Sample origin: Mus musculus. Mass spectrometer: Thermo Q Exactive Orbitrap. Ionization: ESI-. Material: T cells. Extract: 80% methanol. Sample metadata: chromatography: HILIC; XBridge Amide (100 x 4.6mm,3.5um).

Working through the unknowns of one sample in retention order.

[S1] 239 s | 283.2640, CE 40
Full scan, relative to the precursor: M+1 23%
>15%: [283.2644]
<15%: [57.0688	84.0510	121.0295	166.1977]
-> Ion formula probably C18H35O2-.

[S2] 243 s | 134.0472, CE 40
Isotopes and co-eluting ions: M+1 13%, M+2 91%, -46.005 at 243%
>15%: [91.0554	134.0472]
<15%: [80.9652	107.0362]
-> Composition C5H4N5-; not identified further.

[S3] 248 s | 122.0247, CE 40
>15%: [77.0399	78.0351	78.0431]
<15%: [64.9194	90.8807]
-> Mass differences fit CO2 to 78.0351. Low-mass fragments fit 78.0351 C5H4N-. The spectrum may be mixed.
